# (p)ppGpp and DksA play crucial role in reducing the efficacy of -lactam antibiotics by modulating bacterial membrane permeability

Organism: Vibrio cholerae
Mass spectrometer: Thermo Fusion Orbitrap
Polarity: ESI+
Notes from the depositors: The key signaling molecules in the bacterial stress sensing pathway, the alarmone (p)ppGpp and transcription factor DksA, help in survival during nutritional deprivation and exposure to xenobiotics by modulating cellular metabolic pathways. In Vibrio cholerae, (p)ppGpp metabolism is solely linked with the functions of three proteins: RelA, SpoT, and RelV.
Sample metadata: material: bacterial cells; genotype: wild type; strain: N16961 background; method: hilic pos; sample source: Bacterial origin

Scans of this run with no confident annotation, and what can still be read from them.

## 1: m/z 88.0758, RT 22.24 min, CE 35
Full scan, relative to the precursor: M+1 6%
60.0448 (999, C2H6NO+ loss of C2H4), 64.9695 (82), 70.0655 (151, C4H8N+ loss of H2O), 88.0762 (493, precursor)
Call: Likely formula C4H9NO ([M+H]+, ion C4H10NO+).
Ranked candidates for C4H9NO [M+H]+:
  N-ethylacetamide, CCNC(C)=O: 0.30
  Butyramide, CCCC(N)=O: 0.13
  other: 0.57

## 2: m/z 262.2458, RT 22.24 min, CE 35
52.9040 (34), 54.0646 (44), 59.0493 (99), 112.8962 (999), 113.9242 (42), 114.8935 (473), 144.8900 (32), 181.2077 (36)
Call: Composition C15H33O3+; not identified further. The selected precursor is its M+1 isotope peak. The spectrum may be mixed.

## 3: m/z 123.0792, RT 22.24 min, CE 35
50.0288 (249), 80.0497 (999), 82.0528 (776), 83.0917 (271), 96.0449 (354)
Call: By mass alone: 80.0497 C5H6N+. Formula: undetermined. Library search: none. The spectrum may be mixed.

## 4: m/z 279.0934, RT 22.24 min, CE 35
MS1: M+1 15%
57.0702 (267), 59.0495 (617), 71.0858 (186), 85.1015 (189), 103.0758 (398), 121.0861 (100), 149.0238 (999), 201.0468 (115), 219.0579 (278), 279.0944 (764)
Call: Tentative composition C18H16OP+.

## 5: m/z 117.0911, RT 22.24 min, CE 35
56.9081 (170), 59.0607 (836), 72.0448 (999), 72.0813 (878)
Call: Tentative composition C6H13O2+. Possibly formed in the source. Much of the strong signal is not assigned to this ion. The spectrum may be mixed.

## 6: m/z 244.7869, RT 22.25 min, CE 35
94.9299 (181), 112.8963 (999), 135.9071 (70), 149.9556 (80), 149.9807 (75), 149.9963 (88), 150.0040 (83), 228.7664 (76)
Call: Likely inorganic or metal-containing ion.

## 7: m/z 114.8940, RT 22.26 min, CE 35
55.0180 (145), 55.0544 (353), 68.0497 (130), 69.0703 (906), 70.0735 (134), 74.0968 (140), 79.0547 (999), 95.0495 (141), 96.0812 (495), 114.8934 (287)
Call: Formula: undetermined. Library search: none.

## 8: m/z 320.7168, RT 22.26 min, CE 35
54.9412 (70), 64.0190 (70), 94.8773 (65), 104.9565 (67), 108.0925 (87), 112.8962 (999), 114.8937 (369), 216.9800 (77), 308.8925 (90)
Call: Likely inorganic or metal-containing ion.
